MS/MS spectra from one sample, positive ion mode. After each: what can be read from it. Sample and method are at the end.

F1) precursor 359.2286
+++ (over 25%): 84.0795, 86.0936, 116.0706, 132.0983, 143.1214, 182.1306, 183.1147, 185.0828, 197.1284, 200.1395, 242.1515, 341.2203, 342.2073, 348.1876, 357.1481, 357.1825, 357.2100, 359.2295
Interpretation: Composition C16H31N4O5+; not identified further. This scan alone may not settle the call. Eluted at 2.2 min.

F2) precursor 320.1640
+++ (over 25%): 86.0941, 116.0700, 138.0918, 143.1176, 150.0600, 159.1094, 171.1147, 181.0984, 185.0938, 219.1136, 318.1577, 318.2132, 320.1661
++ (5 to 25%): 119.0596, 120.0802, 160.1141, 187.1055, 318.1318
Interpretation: Tentative composition C13H26N3O4S+. This scan alone may not settle the call. Eluted at 2.2 min.

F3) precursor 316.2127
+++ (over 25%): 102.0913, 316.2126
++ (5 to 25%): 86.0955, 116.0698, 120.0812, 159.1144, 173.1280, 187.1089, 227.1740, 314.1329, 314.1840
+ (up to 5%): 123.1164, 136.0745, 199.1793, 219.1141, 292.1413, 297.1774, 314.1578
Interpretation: Tentative composition C16H30NO5+. This scan alone may not settle the call. Eluted at 2.2 min.

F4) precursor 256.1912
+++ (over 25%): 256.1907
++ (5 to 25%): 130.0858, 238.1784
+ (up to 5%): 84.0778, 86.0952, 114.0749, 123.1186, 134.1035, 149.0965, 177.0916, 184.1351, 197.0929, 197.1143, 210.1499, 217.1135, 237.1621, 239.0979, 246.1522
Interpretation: Tentative composition C14H26NO3+. Eluted at 2.2 min.

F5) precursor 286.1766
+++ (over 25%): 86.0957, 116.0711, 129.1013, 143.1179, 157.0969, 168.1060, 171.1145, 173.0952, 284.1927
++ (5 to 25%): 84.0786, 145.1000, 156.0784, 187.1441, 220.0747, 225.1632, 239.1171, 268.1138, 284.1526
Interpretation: Ion C13H24N3O4+, likely [M+H]+ of C13H23N3O4; structure open. Eluted at 2.2 min.

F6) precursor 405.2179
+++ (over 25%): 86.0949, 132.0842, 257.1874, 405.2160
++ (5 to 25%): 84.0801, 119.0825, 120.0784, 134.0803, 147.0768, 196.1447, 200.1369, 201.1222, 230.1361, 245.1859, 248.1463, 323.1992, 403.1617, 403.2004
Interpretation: Small ions: 147.0768 C5H11N2O3+, 84.0801 C5H10N+. Eluted at 2.2 min.

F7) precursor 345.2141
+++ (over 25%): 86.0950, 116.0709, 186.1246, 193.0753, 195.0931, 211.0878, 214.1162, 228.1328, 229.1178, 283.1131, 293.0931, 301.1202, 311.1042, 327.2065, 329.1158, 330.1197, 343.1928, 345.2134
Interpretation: Tentative composition C15H29N4O5+. This scan alone may not settle the call. Some main peaks are unassigned, so the spectrum may be mixed. Eluted at 2.2 min.

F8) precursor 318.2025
+++ (over 25%): 85.0388 [C3H5N2O+], 86.0951, 116.0710 [C5H10NO2+], 159.1124 [C7H15N2O2+], 187.1076 [C8H15N2O3+], 316.2159, 318.2066
++ (5 to 25%): 84.0806 [C5H10N+], 102.0894, 118.0875, 120.0812 [C8H10N+], 129.1013, 133.1018 [C10H13+], 143.1178 [C7H15N2O+], 155.1053, 173.1275, 201.1224, 308.1580
Interpretation: Ion C14H28N3O5+, likely [M+H]+ of C14H27N3O5; structure open. This scan alone may not settle the call. Eluted at 2.3 min.
Possible structures for C14H27N3O5 [M+H]+ (probability): Leu-Ser-Val, CC(C)CC(N)C(=O)NC(CO)C(=O)NC(C(=O)O)C(C)C, p=11% | Ser-Val-Ile, CCC(C)C(NC(=O)C(NC(=O)C(N)CO)C(C)C)C(=O)O, p=9% | Ile-Ser-Val, CCC(C)C(N)C(=O)NC(CO)C(=O)NC(C(=O)O)C(C)C, p=6% | Ser-Ile-Val, CCC(C)C(NC(=O)C(N)CO)C(=O)NC(C(=O)O)C(C)C, p=6% | Val-Ser-Ile, CCC(C)C(NC(=O)C(CO)NC(=O)C(N)C(C)C)C(=O)O, p=5% | not listed, p=63%

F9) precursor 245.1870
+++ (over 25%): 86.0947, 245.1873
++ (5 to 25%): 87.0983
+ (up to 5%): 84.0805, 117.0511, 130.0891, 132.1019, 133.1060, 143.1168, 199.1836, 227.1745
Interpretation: Composition C12H25N2O3+; not identified further. This scan alone may not settle the call. Eluted at 2.3 min.

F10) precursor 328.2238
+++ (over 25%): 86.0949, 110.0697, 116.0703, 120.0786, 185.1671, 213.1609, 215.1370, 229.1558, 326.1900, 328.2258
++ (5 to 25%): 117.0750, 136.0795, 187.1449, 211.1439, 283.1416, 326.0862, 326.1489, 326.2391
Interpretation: Small ions: 116.0703 C5H10NO2+. Eluted at 2.3 min.

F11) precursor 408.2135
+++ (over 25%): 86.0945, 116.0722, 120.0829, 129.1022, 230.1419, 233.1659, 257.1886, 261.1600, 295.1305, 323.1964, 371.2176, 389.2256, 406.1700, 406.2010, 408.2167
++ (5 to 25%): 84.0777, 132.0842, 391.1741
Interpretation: Small ions: 129.1022 C6H13N2O+. Eluted at 2.3 min.

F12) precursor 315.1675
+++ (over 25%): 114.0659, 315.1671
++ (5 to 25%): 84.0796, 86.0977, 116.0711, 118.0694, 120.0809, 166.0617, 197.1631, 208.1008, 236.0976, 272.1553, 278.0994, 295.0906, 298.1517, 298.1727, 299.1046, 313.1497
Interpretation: Small ions: 120.0809 C8H10N+, 116.0711 C5H10NO2+, 114.0659 C4H8N3O+. Eluted at 2.3 min.

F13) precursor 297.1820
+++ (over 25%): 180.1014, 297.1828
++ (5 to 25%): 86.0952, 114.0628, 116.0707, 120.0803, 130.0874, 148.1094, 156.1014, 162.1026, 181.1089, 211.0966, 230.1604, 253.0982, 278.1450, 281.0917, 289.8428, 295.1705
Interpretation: Tentative composition C15H25N2O4+. This scan alone may not settle the call. Eluted at 2.3 min.

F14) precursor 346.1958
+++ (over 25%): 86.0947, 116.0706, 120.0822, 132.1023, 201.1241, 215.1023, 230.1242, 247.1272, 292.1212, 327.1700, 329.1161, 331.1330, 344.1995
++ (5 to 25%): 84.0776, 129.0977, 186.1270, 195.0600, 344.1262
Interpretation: Small ions: 132.1023 C6H14NO2+, 116.0706 C5H10NO2+. Eluted at 2.3 min.

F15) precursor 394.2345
+++ (over 25%): 86.0944, 185.1650 [C10H21N2O+], 213.1607 [C11H21N2O2+], 392.2220, 394.2355 [C20H32N3O5+ (precursor)]
++ (5 to 25%): 116.0697 [C5H10NO2+], 120.0803 [C8H10N+], 129.1037, 136.0732, 182.0824, 186.1697, 214.1649, 249.1606 [C14H21N2O2+], 261.1587 [C15H21N2O2+], 279.1379 [C19H19O2+], 281.1534 [C19H21O2+], 392.1501, 392.1846
Interpretation: Ion C20H32N3O5+, likely [M+H]+ of C20H31N3O5; structure open. This scan alone may not settle the call. Eluted at 2.3 min.

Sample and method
Source: Mus musculus
Mass spectrometer: maXis
Preparation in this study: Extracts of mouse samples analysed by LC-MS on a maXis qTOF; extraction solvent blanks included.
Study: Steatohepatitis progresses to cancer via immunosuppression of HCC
